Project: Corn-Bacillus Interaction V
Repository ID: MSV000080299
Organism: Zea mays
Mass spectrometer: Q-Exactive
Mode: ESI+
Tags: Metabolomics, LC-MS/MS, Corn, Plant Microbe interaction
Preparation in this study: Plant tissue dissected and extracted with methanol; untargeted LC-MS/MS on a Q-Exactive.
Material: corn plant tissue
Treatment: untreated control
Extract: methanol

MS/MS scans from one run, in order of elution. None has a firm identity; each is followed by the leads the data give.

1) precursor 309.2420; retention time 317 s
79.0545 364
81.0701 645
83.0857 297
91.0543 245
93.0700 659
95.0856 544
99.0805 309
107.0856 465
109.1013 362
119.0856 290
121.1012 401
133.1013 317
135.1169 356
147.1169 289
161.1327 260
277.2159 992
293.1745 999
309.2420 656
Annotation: Ion formula C19H33O3+; adduct and structure open. Class: Fatty Acyls. Confidence 1.00.
Peak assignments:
309.2420 = precursor
277.2159 = C18H29O2+
161.1327 = C12H17+
147.1169 = C11H15+
135.1169 = C10H15+
133.1013 = C10H13+
121.1012 = C9H13+
119.0856 = C9H11+
109.1013 = C8H13+
107.0856 = C8H11+
99.0805 = C6H11O+
95.0856 = C7H11+
93.0700 = C7H9+
91.0543 = C7H7+
83.0857 = C6H11+
81.0701 = C6H9+
79.0545 = C6H7+

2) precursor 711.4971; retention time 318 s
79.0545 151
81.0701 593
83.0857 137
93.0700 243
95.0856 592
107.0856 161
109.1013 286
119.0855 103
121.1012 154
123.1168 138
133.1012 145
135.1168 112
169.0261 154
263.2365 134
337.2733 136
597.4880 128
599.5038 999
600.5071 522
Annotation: [M+H]+ of C40H71O8P; a weak lead is CCCCCC=CCC=CCCCCCCCC(=O)OCC(COP(=O)(O)OC)OC(=O)CCCCCCCC=CCC=CCCCCC or something close to it. Class: Glycerophospholipids. Confidence 0.56.
Structure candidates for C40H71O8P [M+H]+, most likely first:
56% CCCCCC=CCC=CCCCCCCCC(=O)OCC(COP(=O)(O)OC)OC(=O)CCCCCCCC=CCC=CCCCCC
44% something else
Peak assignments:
599.5038 = C39H67O4+
337.2733 = C21H37O3+
263.2365 = C18H31O+
169.0261 = C4H10O5P+
135.1168 = C10H15+
133.1012 = C10H13+
123.1168 = C9H15+
121.1012 = C9H13+
119.0855 = C9H11+
109.1013 = C8H13+
107.0856 = C8H11+
95.0856 = C7H11+
93.0700 = C7H9+
83.0857 = C6H11+
81.0701 = C6H9+
79.0545 = C6H7+

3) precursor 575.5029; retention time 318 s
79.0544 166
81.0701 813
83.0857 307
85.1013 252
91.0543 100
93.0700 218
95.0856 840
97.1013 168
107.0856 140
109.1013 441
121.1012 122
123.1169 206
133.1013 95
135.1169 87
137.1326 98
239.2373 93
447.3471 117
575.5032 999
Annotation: Ion formula probably C37H67O4+. This spectrum alone may not be enough to confirm it. Confidence 0.61.
Peak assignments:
575.5032 = precursor
447.3471 = C28H47O4+
239.2373 = C16H31O+
137.1326 = C10H17+
135.1169 = C10H15+
133.1013 = C10H13+
123.1169 = C9H15+
121.1012 = C9H13+
109.1013 = C8H13+
107.0856 = C8H11+
97.1013 = C7H13+
95.0856 = C7H11+
93.0700 = C7H9+
91.0543 = C7H7+
85.1013 = C6H13+
83.0857 = C6H11+
81.0701 = C6H9+
79.0544 = C6H7+

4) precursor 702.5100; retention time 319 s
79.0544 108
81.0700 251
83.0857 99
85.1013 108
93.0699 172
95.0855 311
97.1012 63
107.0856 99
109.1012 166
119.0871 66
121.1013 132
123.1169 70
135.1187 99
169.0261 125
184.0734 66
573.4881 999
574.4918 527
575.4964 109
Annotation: Ion formula probably C38H73NO8P+. Confidence 0.68.
Structure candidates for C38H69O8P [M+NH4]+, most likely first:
13% CCC=CCC=CCC=CCCCCCCCC(=O)OC(COC(=O)CCCCCCCCCCCCCCC)COP(=O)(O)OC
87% something else
Peak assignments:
573.4881 = C37H65O4+
184.0734 = C5H15NO4P+
169.0261 = C4H10O5P+
123.1169 = C9H15+
121.1013 = C9H13+
109.1012 = C8H13+
107.0856 = C8H11+
97.1012 = C7H13+
95.0855 = C7H11+
93.0699 = C7H9+
85.1013 = C6H13+
83.0857 = C6H11+
81.0700 = C6H9+
79.0544 = C6H7+

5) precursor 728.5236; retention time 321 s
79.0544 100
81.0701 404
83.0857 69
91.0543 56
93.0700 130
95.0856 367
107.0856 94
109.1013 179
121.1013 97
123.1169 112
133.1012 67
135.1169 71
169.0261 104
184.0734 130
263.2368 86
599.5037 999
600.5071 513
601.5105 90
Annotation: Ion formula probably C40H75NO8P+. Confidence 0.85.
Peak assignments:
599.5037 = C39H67O4+
263.2368 = C18H31O+
184.0734 = C5H15NO4P+
169.0261 = C4H10O5P+
135.1169 = C10H15+
133.1012 = C10H13+
123.1169 = C9H15+
121.1013 = C9H13+
109.1013 = C8H13+
107.0856 = C8H11+
95.0856 = C7H11+
93.0700 = C7H9+
91.0543 = C7H7+
83.0857 = C6H11+
81.0701 = C6H9+
79.0544 = C6H7+

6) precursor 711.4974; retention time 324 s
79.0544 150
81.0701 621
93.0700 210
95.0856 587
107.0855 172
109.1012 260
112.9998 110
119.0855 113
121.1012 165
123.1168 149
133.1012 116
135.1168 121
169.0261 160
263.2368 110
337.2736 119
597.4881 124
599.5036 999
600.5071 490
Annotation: [M+H]+ of C40H71O8P; a weak lead is CCCCCC=CCC=CCCCCCCCC(=O)OCC(COP(=O)(O)OC)OC(=O)CCCCCCCC=CCC=CCCCCC or something close to it. Class: Glycerophospholipids. Confidence 0.56.
Structure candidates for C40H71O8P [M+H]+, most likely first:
56% CCCCCC=CCC=CCCCCCCCC(=O)OCC(COP(=O)(O)OC)OC(=O)CCCCCCCC=CCC=CCCCCC
44% something else
Peak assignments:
599.5036 = C39H67O4+
337.2736 = C21H37O3+
263.2368 = C18H31O+
169.0261 = C4H10O5P+
135.1168 = C10H15+
133.1012 = C10H13+
123.1168 = C9H15+
121.1012 = C9H13+
119.0855 = C9H11+
112.9998 = CH6O4P+
109.1012 = C8H13+
107.0855 = C8H11+
95.0856 = C7H11+
93.0700 = C7H9+
81.0701 = C6H9+
79.0544 = C6H7+

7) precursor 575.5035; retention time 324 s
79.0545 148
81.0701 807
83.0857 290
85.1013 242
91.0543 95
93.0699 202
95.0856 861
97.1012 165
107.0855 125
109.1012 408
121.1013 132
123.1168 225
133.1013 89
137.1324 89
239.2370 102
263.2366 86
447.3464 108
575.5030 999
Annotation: Ion formula probably C37H67O4+. This spectrum alone may not be enough to confirm it. Confidence 0.55.
Peak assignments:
575.5030 = precursor
447.3464 = C28H47O4+
263.2366 = C18H31O+
239.2370 = C16H31O+
137.1324 = C10H17+
133.1013 = C10H13+
123.1168 = C9H15+
121.1013 = C9H13+
109.1012 = C8H13+
107.0855 = C8H11+
97.1012 = C7H13+
95.0856 = C7H11+
93.0699 = C7H9+
91.0543 = C7H7+
85.1013 = C6H13+
83.0857 = C6H11+
81.0701 = C6H9+
79.0545 = C6H7+

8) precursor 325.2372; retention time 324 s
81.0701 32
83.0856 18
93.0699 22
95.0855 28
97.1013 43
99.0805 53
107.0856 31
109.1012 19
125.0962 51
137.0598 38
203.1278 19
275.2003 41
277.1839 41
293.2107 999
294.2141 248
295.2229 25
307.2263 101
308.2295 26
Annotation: A weak lead: FA 18:3;O2 methyl ester, C19H32O4, [M+H]+. Confidence 0.66.
Peak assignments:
307.2263 = C19H31O3+
293.2107 = C18H29O3+
275.2003 = C18H27O2+
125.0962 = C8H13O+
99.0805 = C6H11O+
97.1013 = C7H13+

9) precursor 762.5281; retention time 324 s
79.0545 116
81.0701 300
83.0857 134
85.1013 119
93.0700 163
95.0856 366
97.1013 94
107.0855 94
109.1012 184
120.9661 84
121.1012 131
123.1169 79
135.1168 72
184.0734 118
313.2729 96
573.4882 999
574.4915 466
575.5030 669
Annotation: Ion formula probably C38H78NNaO10P+. Another ion of the same compound would help confirm this. Confidence 0.80.
Peak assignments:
313.2729 = C19H37O3+
135.1168 = C10H15+
123.1169 = C9H15+
121.1012 = C9H13+
109.1012 = C8H13+
107.0855 = C8H11+
97.1013 = C7H13+
95.0856 = C7H11+
93.0700 = C7H9+
85.1013 = C6H13+
83.0857 = C6H11+
81.0701 = C6H9+
79.0545 = C6H7+

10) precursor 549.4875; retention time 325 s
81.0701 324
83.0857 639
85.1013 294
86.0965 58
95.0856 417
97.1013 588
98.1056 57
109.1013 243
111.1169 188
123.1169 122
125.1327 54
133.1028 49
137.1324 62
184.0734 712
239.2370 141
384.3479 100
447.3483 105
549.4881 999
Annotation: Small ions: 137.1324 C10H17+, 125.1327 C9H17+, 123.1169 C9H15+, 111.1169 C8H15+, 109.1013 C8H13+, 97.1013 C7H13+, 95.0856 C7H11+, 86.0965 C5H12N+, 85.1013 C6H13+, 83.0857 C6H11+, 81.0701 C6H9+. No confident formula. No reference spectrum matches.

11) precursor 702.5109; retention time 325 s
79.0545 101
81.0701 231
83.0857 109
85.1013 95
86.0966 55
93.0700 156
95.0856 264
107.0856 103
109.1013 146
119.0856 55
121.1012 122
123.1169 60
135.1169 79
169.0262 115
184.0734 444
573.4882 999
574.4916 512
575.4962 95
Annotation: Ion formula probably C38H73NO8P+. This scan alone may not settle the call. Confidence 0.81.
Peak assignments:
573.4882 = C37H65O4+
184.0734 = C5H15NO4P+
169.0262 = C4H10O5P+
135.1169 = C10H15+
123.1169 = C9H15+
121.1012 = C9H13+
119.0856 = C9H11+
109.1013 = C8H13+
107.0856 = C8H11+
95.0856 = C7H11+
93.0700 = C7H9+
86.0966 = C5H12N+
85.1013 = C6H13+
83.0857 = C6H11+
81.0701 = C6H9+
79.0545 = C6H7+

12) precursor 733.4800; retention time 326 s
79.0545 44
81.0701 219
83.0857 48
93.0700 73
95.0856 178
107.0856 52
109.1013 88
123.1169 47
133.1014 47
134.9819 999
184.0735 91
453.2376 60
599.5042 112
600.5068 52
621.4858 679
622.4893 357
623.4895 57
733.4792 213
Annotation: [M+Na]+ of C40H71O8P; a weak lead is CCCCCC=CCC=CCCCCCCCC(=O)OCC(COP(=O)(O)OC)OC(=O)CCCCCCCC=CCC=CCCCCC or something close to it. Confidence 0.61.
Structure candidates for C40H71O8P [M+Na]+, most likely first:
61% CCCCCC=CCC=CCCCCCCCC(=O)OCC(COP(=O)(O)OC)OC(=O)CCCCCCCC=CCC=CCCCCC
4% CCC=CCC=CCC=CCCCCCCCCCC(=O)OC(COC(=O)CCCCCCCC=CCCCCCC)COP(=O)(O)OC
35% something else
Peak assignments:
733.4792 = precursor
134.9819 = CH5NaO4P+
133.1014 = C10H13+
123.1169 = C9H15+
109.1013 = C8H13+
107.0856 = C8H11+
95.0856 = C7H11+
93.0700 = C7H9+
83.0857 = C6H11+
81.0701 = C6H9+
79.0545 = C6H7+

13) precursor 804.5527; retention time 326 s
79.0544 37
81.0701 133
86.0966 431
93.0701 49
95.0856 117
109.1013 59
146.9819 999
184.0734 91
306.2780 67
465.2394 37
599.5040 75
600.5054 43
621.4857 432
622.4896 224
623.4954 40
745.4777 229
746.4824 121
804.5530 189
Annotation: A weak lead: PC 36:4, C44H80NO8P, [M+Na]+. Confidence 0.60.
Peak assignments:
804.5530 = precursor
746.4824 = C41H72NaO8P+•
745.4777 = C41H71NaO8P+
146.9819 = C2H5NaO4P+
109.1013 = C8H13+
95.0856 = C7H11+
93.0701 = C7H9+
86.0966 = C5H12N+
81.0701 = C6H9+

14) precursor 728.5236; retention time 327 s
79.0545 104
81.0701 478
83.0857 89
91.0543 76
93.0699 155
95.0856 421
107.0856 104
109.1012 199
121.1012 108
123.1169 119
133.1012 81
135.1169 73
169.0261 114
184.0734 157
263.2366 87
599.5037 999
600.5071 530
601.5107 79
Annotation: Ion formula probably C40H75NO8P+. Confidence 0.85.
Peak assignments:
599.5037 = C39H67O4+
263.2366 = C18H31O+
184.0734 = C5H15NO4P+
169.0261 = C4H10O5P+
135.1169 = C10H15+
133.1012 = C10H13+
123.1169 = C9H15+
121.1012 = C9H13+
109.1012 = C8H13+
107.0856 = C8H11+
95.0856 = C7H11+
93.0699 = C7H9+
91.0543 = C7H7+
83.0857 = C6H11+
81.0701 = C6H9+
79.0545 = C6H7+

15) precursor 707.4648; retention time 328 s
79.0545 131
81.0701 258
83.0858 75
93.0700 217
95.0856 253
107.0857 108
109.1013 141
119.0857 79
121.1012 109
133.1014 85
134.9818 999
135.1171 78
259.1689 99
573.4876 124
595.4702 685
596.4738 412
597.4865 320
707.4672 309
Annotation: [M+Na]+ of C38H69O8P; probably CCC=CCC=CCC=CCCCCCCCC(=O)OC(COC(=O)CCCCCCCCCCCCCCC)COP(=O)(O)OC or a near isomer. Another ion of the same compound would help confirm this. Confidence 0.81.
Peak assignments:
707.4672 = precursor
597.4865 = C37H66NaO4+
259.1689 = C17H23O2+
135.1171 = C10H15+
134.9818 = CH5NaO4P+
133.1014 = C10H13+
121.1012 = C9H13+
119.0857 = C9H11+
109.1013 = C8H13+
107.0857 = C8H11+
95.0856 = C7H11+
93.0700 = C7H9+
83.0858 = C6H11+
81.0701 = C6H9+
79.0545 = C6H7+

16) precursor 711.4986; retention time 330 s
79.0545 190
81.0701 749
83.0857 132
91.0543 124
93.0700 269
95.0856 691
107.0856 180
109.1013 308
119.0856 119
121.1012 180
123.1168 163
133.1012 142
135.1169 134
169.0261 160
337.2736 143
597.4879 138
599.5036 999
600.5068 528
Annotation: [M+H]+ of C40H71O8P; a weak lead is CCCCCC=CCC=CCCCCCCCC(=O)OCC(COP(=O)(O)OC)OC(=O)CCCCCCCC=CCC=CCCCCC or something close to it. Class: Glycerophospholipids. Confidence 0.56.
Structure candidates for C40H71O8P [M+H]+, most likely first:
56% CCCCCC=CCC=CCCCCCCCC(=O)OCC(COP(=O)(O)OC)OC(=O)CCCCCCCC=CCC=CCCCCC
44% something else
Peak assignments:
599.5036 = C39H67O4+
337.2736 = C21H37O3+
169.0261 = C4H10O5P+
135.1169 = C10H15+
133.1012 = C10H13+
123.1168 = C9H15+
121.1012 = C9H13+
119.0856 = C9H11+
109.1013 = C8H13+
107.0856 = C8H11+
95.0856 = C7H11+
93.0700 = C7H9+
91.0543 = C7H7+
83.0857 = C6H11+
81.0701 = C6H9+
79.0545 = C6H7+

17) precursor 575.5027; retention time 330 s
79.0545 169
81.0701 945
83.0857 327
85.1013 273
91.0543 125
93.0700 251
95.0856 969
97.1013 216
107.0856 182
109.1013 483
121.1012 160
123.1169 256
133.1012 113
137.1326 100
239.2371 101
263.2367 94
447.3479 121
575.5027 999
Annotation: Ion formula probably C37H67O4+. This spectrum alone may not be enough to confirm it. Confidence 0.63.
Peak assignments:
575.5027 = precursor
447.3479 = C28H47O4+
263.2367 = C18H31O+
239.2371 = C16H31O+
137.1326 = C10H17+
133.1012 = C10H13+
123.1169 = C9H15+
121.1012 = C9H13+
109.1013 = C8H13+
107.0856 = C8H11+
97.1013 = C7H13+
95.0856 = C7H11+
93.0700 = C7H9+
91.0543 = C7H7+
85.1013 = C6H13+
83.0857 = C6H11+
81.0701 = C6H9+
79.0545 = C6H7+

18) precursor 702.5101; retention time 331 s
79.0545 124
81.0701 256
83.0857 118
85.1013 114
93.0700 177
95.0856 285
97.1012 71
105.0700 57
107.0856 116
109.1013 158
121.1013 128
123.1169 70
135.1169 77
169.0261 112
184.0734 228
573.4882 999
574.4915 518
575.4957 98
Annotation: Ion formula probably C38H73NO8P+. Confidence 0.68.
Peak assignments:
573.4882 = C37H65O4+
184.0734 = C5H15NO4P+
169.0261 = C4H10O5P+
135.1169 = C10H15+
123.1169 = C9H15+
121.1013 = C9H13+
109.1013 = C8H13+
107.0856 = C8H11+
105.0700 = C8H9+
97.1012 = C7H13+
95.0856 = C7H11+
93.0700 = C7H9+
85.1013 = C6H13+
83.0857 = C6H11+
81.0701 = C6H9+
79.0545 = C6H7+

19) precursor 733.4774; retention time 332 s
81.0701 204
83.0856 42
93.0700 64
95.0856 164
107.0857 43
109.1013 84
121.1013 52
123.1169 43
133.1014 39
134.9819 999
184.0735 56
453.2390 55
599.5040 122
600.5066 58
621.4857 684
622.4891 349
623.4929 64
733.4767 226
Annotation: [M+Na]+ of C40H71O8P; a weak lead is CCCCCC=CCC=CCCCCCCCC(=O)OCC(COP(=O)(O)OC)OC(=O)CCCCCCCC=CCC=CCCCCC or something close to it. This scan alone may not settle the call. Confidence 0.58.
Structure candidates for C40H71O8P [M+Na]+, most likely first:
58% CCCCCC=CCC=CCCCCCCCC(=O)OCC(COP(=O)(O)OC)OC(=O)CCCCCCCC=CCC=CCCCCC
3% CCC=CCC=CCC=CCCCCCCCCCC(=O)OC(COC(=O)CCCCCCCC=CCCCCCC)COP(=O)(O)OC
39% something else
Peak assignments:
733.4767 = precursor
134.9819 = CH5NaO4P+
123.1169 = C9H15+
121.1013 = C9H13+
109.1013 = C8H13+
107.0857 = C8H11+
95.0856 = C7H11+
93.0700 = C7H9+
83.0856 = C6H11+
81.0701 = C6H9+

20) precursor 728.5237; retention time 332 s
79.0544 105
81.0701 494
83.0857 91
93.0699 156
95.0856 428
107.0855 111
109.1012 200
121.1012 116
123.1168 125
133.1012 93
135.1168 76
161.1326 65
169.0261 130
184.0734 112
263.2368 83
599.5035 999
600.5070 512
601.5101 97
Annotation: Ion formula probably C40H75NO8P+. This scan alone may not settle the call. Confidence 0.71.
Structure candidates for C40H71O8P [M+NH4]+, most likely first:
8% CCCCCC=CCC=CCCCCCCCC(=O)OCC(COP(=O)(O)OC)OC(=O)CCCCCCCC=CCC=CCCCCC
92% something else
Peak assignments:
599.5035 = C39H67O4+
263.2368 = C18H31O+
184.0734 = C5H15NO4P+
169.0261 = C4H10O5P+
161.1326 = C12H17+
135.1168 = C10H15+
133.1012 = C10H13+
123.1168 = C9H15+
121.1012 = C9H13+
109.1012 = C8H13+
107.0855 = C8H11+
95.0856 = C7H11+
93.0699 = C7H9+
83.0857 = C6H11+
81.0701 = C6H9+
79.0544 = C6H7+

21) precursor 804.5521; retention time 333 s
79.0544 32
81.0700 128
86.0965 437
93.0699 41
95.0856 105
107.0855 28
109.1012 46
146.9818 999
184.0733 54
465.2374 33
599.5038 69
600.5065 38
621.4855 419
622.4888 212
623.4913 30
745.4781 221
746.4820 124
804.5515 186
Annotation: A weak lead: PC 36:4, C44H80NO8P, [M+Na]+. Confidence 0.60.
Peak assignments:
804.5515 = precursor
746.4820 = C41H72NaO8P+•
745.4781 = C41H71NaO8P+
146.9818 = C2H5NaO4P+
109.1012 = C8H13+
95.0856 = C7H11+
93.0699 = C7H9+
86.0965 = C5H12N+
81.0700 = C6H9+

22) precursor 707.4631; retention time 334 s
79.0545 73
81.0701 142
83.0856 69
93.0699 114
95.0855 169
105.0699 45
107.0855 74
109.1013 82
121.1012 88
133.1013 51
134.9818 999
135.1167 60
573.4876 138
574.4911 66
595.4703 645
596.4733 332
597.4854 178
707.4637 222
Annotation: [M+Na]+ of C38H69O8P; probably CCC=CCC=CCC=CCCCCCCCC(=O)OC(COC(=O)CCCCCCCCCCCCCCC)COP(=O)(O)OC or a near isomer. Another ion of the same compound would help confirm this. Confidence 0.81.
Peak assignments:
707.4637 = precursor
597.4854 = C37H66NaO4+
135.1167 = C10H15+
134.9818 = CH5NaO4P+
133.1013 = C10H13+
121.1012 = C9H13+
109.1013 = C8H13+
107.0855 = C8H11+
105.0699 = C8H9+
95.0855 = C7H11+
93.0699 = C7H9+
83.0856 = C6H11+
81.0701 = C6H9+
79.0545 = C6H7+

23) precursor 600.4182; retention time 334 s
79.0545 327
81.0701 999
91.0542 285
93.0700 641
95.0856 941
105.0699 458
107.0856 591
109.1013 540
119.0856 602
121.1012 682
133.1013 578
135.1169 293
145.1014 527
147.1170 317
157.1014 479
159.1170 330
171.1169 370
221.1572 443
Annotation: Small ions: 171.1169 C13H15+, 159.1170 C12H15+, 157.1014 C12H13+, 147.1170 C11H15+, 145.1014 C11H13+, 135.1169 C10H15+, 133.1013 C10H13+, 121.1012 C9H13+, 119.0856 C9H11+, 109.1013 C8H13+, 107.0856 C8H11+, 105.0699 C8H9+, 95.0856 C7H11+, 93.0700 C7H9+, 91.0542 C7H7+, 81.0701 C6H9+, 79.0545 C6H7+. Commonly read as 91.0542 (benzyl or tropylium), though other structures fit. No confident formula. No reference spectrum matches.

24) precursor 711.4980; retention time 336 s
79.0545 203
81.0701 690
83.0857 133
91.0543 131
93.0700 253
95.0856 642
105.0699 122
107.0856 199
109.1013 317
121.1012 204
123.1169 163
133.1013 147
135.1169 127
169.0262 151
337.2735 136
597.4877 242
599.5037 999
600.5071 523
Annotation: [M+H]+ of C40H71O8P; a weak lead is CCCCCC=CCC=CCCCCCCCC(=O)OCC(COP(=O)(O)OC)OC(=O)CCCCCCCC=CCC=CCCCCC or something close to it. Class: Glycerophospholipids. Confidence 0.56.
Structure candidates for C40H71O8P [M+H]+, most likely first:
56% CCCCCC=CCC=CCCCCCCCC(=O)OCC(COP(=O)(O)OC)OC(=O)CCCCCCCC=CCC=CCCCCC
44% something else
Peak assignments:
599.5037 = C39H67O4+
337.2735 = C21H37O3+
169.0262 = C4H10O5P+
135.1169 = C10H15+
133.1013 = C10H13+
123.1169 = C9H15+
121.1012 = C9H13+
109.1013 = C8H13+
107.0856 = C8H11+
105.0699 = C8H9+
95.0856 = C7H11+
93.0700 = C7H9+
91.0543 = C7H7+
83.0857 = C6H11+
81.0701 = C6H9+
79.0545 = C6H7+

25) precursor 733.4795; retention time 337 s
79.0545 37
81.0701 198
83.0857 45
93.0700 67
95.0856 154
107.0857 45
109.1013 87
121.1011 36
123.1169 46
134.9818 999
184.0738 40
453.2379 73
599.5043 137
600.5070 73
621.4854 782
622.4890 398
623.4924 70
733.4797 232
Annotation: [M+Na]+ of C40H71O8P; a weak lead is CCCCCC=CCC=CCCCCCCCC(=O)OCC(COP(=O)(O)OC)OC(=O)CCCCCCCC=CCC=CCCCCC or something close to it. This scan alone may not settle the call. Confidence 0.55.
Structure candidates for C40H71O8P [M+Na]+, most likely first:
55% CCCCCC=CCC=CCCCCCCCC(=O)OCC(COP(=O)(O)OC)OC(=O)CCCCCCCC=CCC=CCCCCC
3% CCC=CCC=CCC=CCCCCCCCCCC(=O)OC(COC(=O)CCCCCCCC=CCCCCCC)COP(=O)(O)OC
42% something else
Peak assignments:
733.4797 = precursor
134.9818 = CH5NaO4P+
123.1169 = C9H15+
109.1013 = C8H13+
107.0857 = C8H11+
95.0856 = C7H11+
93.0700 = C7H9+
83.0857 = C6H11+
81.0701 = C6H9+
